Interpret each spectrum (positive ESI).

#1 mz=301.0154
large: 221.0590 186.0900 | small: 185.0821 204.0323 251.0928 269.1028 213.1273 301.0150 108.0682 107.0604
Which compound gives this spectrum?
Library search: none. Tentative formulas, best first: C10H10ClN4O3S+ 0.27. Losses from the precursor: SO3 to 221.0590. RT = 9.5 min

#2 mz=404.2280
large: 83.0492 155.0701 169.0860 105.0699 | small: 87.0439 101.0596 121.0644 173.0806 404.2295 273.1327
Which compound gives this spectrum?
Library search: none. Tentative formulas, best first: C19H34NO8+ 0.81. The first would be C19H30O8 as [M+NH4]+. If C19H34NO8+: main product ions: 273.1327 C13H21O6+, 173.0806 C8H13O4+, 169.0860 C9H13O3+, 155.0701 C8H11O3+, 121.0644 C8H9O+, 105.0699 C8H9+, 101.0596 C5H9O2+, 87.0439 C4H7O2+, 83.0492 C5H7O+. RT = 10.0 min

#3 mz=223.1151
large: 223.1152 [C13H19OS+ precursor] 177.0732 [C11H13S+ (C2H6O lost)] 163.0576 [C10H11S+ (C3H8O lost)] 172.1246 [C13H16+•] | small: 149.0420 [C9H9S+ (C4H10O lost)] 205.1046 [C13H17S+ (H2O lost)] 176.0654 [C11H12S+•] 173.1326 [C13H17+ (H2OS lost)] 186.0899 206.1124 [C13H18S+•]
Which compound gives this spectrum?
Likely formula C13H18OS ([M+H]+, ion C13H19OS+). RT = 9.7 min

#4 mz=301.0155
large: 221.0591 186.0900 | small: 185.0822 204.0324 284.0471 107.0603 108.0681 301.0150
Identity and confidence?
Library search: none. Tentative formulas, best first: C10H10ClN4O3S+ 0.28. Losses from the precursor: SO3 to 221.0591. RT = 9.6 min

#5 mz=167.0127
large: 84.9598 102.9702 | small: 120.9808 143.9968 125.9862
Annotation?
Likely inorganic or metal-containing ion. RT = 9.8 min

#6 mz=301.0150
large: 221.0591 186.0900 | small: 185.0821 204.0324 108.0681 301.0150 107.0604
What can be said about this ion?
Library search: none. Tentative formulas, best first: C10H10ClN4O3S+ 0.14. Losses from the precursor: SO3 to 221.0591. RT = 9.7 min

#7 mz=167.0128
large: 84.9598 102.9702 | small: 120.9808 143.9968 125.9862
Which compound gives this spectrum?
Likely inorganic or metal-containing ion. RT = 9.5 min

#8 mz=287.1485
large: 97.0648 [C6H9O+] 115.0753 [C6H11O2+] 83.0492 [C5H7O+] 101.0597 [C5H9O2+] 113.0597 [C6H9O2+] 87.0441 [C4H7O2+] | small: 183.1014 [C10H15O3+] 156.0115 85.0649 [C5H9O+] 155.0703 [C8H11O3+]
Which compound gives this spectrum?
Likely formula C14H22O6 ([M+H]+, ion C14H23O6+). RT = 9.9 min

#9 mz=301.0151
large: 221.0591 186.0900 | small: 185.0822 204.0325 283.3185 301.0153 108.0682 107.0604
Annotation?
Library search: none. Tentative formulas, best first: C10H10ClN4O3S+ 0.23. Losses from the precursor: SO3 to 221.0591. RT = 10.0 min

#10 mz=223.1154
large: 223.1152 [C13H19OS+ precursor] 163.0576 [C10H11S+ (C3H8O lost)] 177.0732 [C11H13S+ (C2H6O lost)] 149.0420 [C9H9S+ (C4H10O lost)] 172.1246 [C13H16+•] | small: 206.1123 [C13H18S+•] 205.1043 [C13H17S+ (H2O lost)] 186.0899 176.0654 [C11H12S+•] 135.0263 [C8H7S+ (C5H12O lost)]
Annotation?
Likely formula C13H18OS ([M+H]+, ion C13H19OS+). RT = 9.8 min

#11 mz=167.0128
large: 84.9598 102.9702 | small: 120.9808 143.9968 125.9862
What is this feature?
Likely inorganic or metal-containing ion. RT = 9.7 min

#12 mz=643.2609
large: 643.2588 [C28H44NaO15+ precursor] 281.0995 [C12H18NaO6+] 195.0627 [C8H12NaO4+] 367.1365 | small: 299.1093 [C12H20NaO7+] 453.1718 [C20H30NaO10+] 385.1444 135.9691 177.8237 304.8827
What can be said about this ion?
Likely CC(O)CC(=O)OC(C)CC(=O)OC(C)CC(=O)OC(C)CC(=O)OC(C)CC(=O)OC(C)CC(=O)OC(C)CC(=O)O (C28H44O15, [M+Na]+). Likely class: Carboxylic acids and derivatives. RT = 9.8 min.
Chance of each structure for C28H44O15 [M+Na]+: CC(O)CC(=O)OC(C)CC(=O)OC(C)CC(=O)OC(C)CC(=O)OC(C)CC(=O)OC(C)CC(=O)OC(C)CC(=O)O: 0.76; other: 0.24

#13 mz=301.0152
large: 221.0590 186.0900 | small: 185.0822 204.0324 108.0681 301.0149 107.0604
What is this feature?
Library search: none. Tentative formulas, best first: C10H10ClN4O3S+ 0.31. Losses from the precursor: SO3 to 221.0590. RT = 9.8 min

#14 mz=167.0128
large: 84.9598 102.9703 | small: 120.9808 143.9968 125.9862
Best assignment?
Likely inorganic or metal-containing ion. RT = 9.4 min

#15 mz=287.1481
large: 97.0648 [C6H9O+] 87.0441 [C4H7O2+] 115.0754 [C6H11O2+] 155.0703 [C8H11O3+] 156.0115 269.3031 | small: 269.1892 109.1013 [C8H13+] 95.0854 [C7H11+] 227.1801
Best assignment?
Likely formula C14H22O6 ([M+H]+, ion C14H23O6+). RT = 9.8 min
